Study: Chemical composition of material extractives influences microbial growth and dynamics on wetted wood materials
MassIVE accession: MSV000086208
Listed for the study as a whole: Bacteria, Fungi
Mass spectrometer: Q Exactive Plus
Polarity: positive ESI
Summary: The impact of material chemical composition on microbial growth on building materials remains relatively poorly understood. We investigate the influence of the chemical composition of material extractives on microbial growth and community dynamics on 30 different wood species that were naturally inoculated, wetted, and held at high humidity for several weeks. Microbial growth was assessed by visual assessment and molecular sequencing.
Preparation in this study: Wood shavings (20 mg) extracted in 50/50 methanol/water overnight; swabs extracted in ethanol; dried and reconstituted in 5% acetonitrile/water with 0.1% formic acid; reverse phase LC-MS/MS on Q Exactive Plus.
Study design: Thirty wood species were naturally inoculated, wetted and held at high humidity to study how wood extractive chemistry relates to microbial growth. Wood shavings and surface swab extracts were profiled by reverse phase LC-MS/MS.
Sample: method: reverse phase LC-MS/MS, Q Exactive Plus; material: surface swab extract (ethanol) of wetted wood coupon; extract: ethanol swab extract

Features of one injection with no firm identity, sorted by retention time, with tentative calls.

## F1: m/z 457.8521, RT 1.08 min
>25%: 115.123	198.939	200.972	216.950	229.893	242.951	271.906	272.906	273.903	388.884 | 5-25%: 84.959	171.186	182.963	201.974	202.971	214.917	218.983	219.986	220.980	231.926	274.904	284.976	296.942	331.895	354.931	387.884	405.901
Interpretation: Likely inorganic or metal-containing ion.

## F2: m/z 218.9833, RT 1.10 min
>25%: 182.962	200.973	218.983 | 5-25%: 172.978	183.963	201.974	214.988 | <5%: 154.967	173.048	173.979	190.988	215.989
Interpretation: Likely inorganic or metal-containing ion.

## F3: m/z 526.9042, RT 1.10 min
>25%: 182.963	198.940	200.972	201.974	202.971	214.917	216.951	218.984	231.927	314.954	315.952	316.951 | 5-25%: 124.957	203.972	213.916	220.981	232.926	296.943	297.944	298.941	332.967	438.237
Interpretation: Likely inorganic or metal-containing ion.

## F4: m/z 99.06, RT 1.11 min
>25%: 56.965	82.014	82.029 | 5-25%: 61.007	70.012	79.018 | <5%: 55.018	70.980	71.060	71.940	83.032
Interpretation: No annotation.

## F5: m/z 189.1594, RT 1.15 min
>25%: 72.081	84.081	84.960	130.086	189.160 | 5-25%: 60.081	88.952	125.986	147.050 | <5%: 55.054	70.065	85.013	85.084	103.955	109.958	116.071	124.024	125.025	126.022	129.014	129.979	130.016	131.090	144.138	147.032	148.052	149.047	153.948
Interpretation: Fragments with one fitting formula: 84.081 C5H10N+, 72.081 C4H10N+, 60.081 C3H10N+. Possible markers: 84.081 (lysine or pipecolate immonium).

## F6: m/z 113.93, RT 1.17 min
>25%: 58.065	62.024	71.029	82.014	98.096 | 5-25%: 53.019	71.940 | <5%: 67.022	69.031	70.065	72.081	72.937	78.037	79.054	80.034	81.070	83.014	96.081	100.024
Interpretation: Unassigned.

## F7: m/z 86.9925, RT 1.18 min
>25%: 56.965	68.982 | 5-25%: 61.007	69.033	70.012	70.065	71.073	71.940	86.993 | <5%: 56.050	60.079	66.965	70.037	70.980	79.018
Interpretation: Unassigned.

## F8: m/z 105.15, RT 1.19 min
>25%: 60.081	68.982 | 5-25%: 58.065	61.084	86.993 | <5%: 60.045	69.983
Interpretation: No confident match or formula.

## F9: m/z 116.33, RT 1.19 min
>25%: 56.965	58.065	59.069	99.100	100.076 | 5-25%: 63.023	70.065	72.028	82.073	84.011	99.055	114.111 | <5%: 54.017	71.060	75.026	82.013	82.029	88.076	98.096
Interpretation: Unknown.

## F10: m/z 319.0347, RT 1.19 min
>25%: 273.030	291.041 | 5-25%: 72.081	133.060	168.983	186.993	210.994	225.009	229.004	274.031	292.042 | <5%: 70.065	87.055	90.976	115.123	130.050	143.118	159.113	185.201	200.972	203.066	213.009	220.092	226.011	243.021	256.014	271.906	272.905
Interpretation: Fragments with one fitting formula: 72.081 C4H10N+.

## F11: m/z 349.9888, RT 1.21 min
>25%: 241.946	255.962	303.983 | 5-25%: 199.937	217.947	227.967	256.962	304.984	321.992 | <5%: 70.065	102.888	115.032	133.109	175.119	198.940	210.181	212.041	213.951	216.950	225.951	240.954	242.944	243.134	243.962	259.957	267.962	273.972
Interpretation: Unassigned.

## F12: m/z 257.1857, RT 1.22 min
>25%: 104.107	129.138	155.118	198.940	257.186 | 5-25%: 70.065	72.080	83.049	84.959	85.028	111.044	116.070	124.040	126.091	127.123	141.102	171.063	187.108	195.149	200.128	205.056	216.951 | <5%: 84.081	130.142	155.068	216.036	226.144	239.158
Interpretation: Fragments with one fitting formula: 129.138 C7H17N2+, 127.123 C7H15N2+, 116.070 C5H10NO2+, 104.107 C5H14NO+, 85.028 C4H5O2+, 72.080 C4H10N+, 70.065 C4H8N+. Possible markers: 104.107 (choline).

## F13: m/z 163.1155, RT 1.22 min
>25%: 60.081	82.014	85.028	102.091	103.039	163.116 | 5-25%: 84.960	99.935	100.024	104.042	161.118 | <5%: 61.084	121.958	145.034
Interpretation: Ion formula C7H16NO3+; adduct and structure open. What was isolated is the M+1 isotope of that ion.

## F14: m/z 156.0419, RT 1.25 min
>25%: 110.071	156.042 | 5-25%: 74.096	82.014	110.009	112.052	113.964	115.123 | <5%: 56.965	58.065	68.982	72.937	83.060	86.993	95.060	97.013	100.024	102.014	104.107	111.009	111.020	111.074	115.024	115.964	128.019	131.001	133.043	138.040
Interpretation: No confident match or formula.

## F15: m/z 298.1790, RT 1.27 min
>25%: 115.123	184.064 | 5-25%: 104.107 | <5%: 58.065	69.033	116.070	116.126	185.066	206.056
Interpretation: Fragments with one fitting formula: 115.123 C6H15N2+, 104.107 C5H14NO+.

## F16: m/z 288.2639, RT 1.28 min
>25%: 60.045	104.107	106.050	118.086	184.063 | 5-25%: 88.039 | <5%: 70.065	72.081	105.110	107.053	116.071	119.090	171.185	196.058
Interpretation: Fragments with one fitting formula: 118.086 C5H12NO2+, 104.107 C5H14NO+, 88.039 C3H6NO2+, 60.045 C2H6NO+. Possible markers: 104.107 (choline).

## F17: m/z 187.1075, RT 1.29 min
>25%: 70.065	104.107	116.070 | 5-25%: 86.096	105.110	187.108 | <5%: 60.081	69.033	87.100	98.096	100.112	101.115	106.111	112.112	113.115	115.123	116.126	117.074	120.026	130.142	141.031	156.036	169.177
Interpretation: Fragments with one fitting formula: 116.070 C5H10NO2+, 104.107 C5H14NO+, 86.096 C5H12N+, 70.065 C4H8N+. Possible markers: 104.107 (choline), 70.065 (proline immonium).

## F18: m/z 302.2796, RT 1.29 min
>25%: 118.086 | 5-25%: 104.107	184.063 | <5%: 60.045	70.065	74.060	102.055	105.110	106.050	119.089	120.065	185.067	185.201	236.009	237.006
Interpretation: Fragments with one fitting formula: 118.086 C5H12NO2+, 104.107 C5H14NO+.

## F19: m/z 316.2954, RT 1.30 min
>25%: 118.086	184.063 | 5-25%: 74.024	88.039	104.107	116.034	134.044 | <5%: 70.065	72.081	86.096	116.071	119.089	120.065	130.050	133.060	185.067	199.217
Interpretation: Fragments with one fitting formula: 118.086 C5H12NO2+, 116.034 C4H6NO3+, 104.107 C5H14NO+, 88.039 C3H6NO2+, 74.024 C2H4NO2+.
